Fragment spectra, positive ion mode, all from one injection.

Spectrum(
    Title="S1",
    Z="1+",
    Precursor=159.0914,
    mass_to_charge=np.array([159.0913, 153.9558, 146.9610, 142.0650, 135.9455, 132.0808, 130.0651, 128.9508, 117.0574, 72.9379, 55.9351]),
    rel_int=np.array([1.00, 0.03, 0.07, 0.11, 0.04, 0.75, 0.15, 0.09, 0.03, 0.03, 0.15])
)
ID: Likely formula C10H10N2 ([M+H]+, ion C10H11N2+). (p = 0.79). tR 4.1 min.
Peak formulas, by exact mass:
130.0651 = C9H8N+
132.0808 = C9H10N+
142.0650 = C10H8N+
159.0913 = precursor
Chance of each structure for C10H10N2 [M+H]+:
1,2,3,4-tetrahydropyrrolo[2,3-b]indole, c1ccc2c3c([nH]c2c1)NCC3, p=0.15
other, p=0.85

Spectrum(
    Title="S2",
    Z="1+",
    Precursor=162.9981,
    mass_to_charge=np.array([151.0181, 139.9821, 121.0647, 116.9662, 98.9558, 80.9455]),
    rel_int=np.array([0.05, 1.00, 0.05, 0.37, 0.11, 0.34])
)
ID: Likely inorganic or metal-containing ion. (p = 0.80). tR 4.0 min.

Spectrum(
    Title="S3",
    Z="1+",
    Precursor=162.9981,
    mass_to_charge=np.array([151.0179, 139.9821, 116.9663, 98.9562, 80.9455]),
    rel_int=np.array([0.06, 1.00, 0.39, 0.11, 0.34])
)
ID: Likely inorganic or metal-containing ion. (p = 0.80). tR 4.8 min.

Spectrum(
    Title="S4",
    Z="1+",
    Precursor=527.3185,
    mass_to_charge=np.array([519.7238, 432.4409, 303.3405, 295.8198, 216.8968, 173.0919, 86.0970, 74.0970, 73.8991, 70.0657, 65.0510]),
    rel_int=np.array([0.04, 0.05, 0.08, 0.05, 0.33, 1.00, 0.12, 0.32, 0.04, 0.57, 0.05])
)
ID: Low-mass fragments fit 173.0919 C7H13N2O3+, 74.0970 C4H12N+. tR 4.3 min.

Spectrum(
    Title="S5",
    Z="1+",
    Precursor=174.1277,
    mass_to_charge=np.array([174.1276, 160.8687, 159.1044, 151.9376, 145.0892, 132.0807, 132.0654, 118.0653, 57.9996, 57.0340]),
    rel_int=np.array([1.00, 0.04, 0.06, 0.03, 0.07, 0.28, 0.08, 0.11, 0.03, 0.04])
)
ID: [M+H]+ of C12H15N, probably 2,2,4-Trimethyl-1,2-dihydroquinoline, CC1=CC(C)(C)Nc2ccccc21. (p = 0.80). tR 4.1 min.
Peak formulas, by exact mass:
118.0653 = C8H8N+
132.0807 = C9H10N+
145.0892 = C10H11N+•
159.1044 = C11H13N+•
174.1276 = precursor
Chance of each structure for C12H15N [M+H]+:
2,2,4-Trimethyl-1,2-dihydroquinoline, CC1=CC(C)(C)Nc2ccccc21, p=0.80
other, p=0.20

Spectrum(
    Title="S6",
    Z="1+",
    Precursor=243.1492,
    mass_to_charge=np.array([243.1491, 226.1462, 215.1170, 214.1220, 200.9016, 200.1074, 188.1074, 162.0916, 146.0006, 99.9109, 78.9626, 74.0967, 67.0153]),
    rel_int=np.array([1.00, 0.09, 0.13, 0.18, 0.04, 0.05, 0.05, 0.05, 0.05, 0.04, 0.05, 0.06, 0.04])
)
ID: Tentative composition C15H19N2O+. (p = 0.73). tR 5.1 min.
Peak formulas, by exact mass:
74.0967 = C4H12N+
162.0916 = C10H12NO+
188.1074 = C12H14NO+
200.1074 = C13H14NO+
214.1220 = C14H16NO+
226.1462 = C15H18N2+•
243.1491 = precursor
Chance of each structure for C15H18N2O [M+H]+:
CC12CN3CN(C1)CC(c1ccccc1)(C3)C2=O, p=0.07
Oc1ccc2c3c1c1c(n3CCNC2)CCCC1 (in silico), p=0.03
other, p=0.90

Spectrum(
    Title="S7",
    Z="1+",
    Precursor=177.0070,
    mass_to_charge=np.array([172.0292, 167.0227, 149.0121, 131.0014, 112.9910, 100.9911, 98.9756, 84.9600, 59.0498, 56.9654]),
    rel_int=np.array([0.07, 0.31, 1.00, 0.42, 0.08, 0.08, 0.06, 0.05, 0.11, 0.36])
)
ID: Reads as calcium adduct ion (CaC4H9O5+). (p = 0.97). tR 4.6 min.

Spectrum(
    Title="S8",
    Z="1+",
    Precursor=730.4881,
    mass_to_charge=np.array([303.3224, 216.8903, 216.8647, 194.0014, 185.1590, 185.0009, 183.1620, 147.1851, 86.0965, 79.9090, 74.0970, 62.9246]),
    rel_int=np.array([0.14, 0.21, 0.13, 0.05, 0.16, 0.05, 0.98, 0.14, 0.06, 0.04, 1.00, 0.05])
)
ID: Low-mass fragments fit 86.0965 C5H12N+, 74.0970 C4H12N+. tR 4.9 min.

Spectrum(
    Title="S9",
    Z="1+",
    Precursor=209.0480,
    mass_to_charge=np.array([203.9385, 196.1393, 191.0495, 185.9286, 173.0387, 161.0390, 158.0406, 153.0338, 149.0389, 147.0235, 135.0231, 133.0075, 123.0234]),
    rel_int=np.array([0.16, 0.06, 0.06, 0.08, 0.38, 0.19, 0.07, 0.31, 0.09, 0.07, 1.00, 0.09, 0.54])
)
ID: Reads as calcium adduct ion (CaC9H13O3+). (p = 0.57). tR 5.0 min.

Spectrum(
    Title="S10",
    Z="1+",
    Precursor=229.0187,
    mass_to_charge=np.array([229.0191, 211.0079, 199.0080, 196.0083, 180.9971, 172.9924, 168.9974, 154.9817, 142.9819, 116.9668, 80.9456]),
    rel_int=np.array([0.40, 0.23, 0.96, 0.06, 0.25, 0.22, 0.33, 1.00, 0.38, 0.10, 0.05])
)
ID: Losses from the precursor: H2O to 211.0079, CH2O to 199.0080, C2H4O2 to 168.9974. tR 5.0 min.

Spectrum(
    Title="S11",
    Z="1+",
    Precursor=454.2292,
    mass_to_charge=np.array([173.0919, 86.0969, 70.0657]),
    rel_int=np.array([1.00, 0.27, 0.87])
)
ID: Tentative composition C20H32N5O7+. (p = 0.56). tR 4.3 min.
Peak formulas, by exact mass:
70.0657 = C4H8N+
86.0969 = C5H12N+
173.0919 = C7H13N2O3+

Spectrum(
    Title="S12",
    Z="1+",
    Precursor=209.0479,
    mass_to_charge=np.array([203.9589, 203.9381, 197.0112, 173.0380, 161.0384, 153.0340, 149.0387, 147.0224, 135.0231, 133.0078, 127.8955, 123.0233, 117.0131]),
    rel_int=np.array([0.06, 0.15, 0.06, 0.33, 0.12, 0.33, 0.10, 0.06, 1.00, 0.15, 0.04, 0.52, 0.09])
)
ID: Reads as calcium adduct ion (CaC9H13O3+). (p = 0.57). tR 3.8 min.

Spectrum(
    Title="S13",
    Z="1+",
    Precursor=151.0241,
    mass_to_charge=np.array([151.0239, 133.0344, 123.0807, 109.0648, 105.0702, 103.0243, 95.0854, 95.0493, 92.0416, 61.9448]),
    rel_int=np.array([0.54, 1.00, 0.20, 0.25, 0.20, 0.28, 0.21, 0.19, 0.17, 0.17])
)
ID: No confident match or formula. tR 4.5 min.

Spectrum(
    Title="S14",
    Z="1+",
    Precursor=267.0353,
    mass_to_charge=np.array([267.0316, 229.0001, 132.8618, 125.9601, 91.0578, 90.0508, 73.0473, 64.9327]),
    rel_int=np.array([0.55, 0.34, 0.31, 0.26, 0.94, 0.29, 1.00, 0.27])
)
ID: Likely siloxane background ion. A better scan would help confirm this. (p = 0.93). tR 4.3 min.

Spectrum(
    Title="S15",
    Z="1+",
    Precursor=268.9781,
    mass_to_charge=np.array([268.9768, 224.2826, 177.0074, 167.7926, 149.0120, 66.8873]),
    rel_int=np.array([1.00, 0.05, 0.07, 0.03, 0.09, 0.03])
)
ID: Likely siloxane background ion. A better scan would help confirm this. (p = 0.93). tR 3.9 min.

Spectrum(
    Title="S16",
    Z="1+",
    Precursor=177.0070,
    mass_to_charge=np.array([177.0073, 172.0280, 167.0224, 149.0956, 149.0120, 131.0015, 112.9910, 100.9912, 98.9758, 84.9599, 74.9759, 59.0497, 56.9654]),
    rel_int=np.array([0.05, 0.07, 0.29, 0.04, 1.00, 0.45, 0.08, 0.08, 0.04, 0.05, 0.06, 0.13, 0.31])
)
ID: Reads as calcium adduct ion (CaC4H9O5+). (p = 0.97). tR 5.1 min.

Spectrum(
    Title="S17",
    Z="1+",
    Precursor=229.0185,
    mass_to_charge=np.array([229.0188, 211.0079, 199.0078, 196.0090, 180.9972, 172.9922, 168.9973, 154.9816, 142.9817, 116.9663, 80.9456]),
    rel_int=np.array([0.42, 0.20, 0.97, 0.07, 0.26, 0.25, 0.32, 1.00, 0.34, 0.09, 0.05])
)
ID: Losses from the precursor: H2O to 211.0079, CH2O to 199.0078, C2H4O2 to 168.9973. tR 4.1 min.

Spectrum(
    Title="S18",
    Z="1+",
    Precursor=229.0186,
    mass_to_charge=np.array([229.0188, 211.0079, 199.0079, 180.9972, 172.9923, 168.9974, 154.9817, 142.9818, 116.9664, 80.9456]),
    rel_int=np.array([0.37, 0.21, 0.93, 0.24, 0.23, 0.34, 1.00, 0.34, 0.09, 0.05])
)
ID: Losses from the precursor: H2O to 211.0079, CH2O to 199.0079, C2H4O2 to 168.9974. tR 4.6 min.

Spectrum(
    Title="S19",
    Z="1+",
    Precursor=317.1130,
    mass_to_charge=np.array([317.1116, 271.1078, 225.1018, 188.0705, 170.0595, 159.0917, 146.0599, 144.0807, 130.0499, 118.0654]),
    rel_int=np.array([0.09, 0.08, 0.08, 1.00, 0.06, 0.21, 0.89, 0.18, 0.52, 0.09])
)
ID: Tentatively O=C(O)CCC(NC(Cc1c[nH]c2ccccc12)C(=O)O)C(=O)O (C16H18N2O6, [M+H-H2O]+). (p = 0.54). tR 4.1 min.
Peak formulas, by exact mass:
118.0654 = C8H8N+
130.0499 = C5H8NO3+
144.0807 = C10H10N+
146.0599 = C9H8NO+
159.0917 = C10H11N2+
170.0595 = C11H8NO+
188.0705 = C11H10NO2+
225.1018 = C14H13N2O+
271.1078 = C15H15N2O3+
317.1116 = precursor
Chance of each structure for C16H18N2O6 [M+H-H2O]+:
O=C(O)CCC(NC(Cc1c[nH]c2ccccc12)C(=O)O)C(=O)O, p=0.54
O=C(CCC(O)C(=O)O)NC(Cc1c[nH]c2ccccc12)C(=O)O, p=0.09
other, p=0.37

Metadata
Organism or sample type: Synechococcus elongatus
Mass spectrometer: Q Exactive HF
Preparation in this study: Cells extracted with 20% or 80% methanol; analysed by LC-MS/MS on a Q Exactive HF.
Genotype: cutA knockout
Strain: PCC 7942
Extract: 20% methanol
Title: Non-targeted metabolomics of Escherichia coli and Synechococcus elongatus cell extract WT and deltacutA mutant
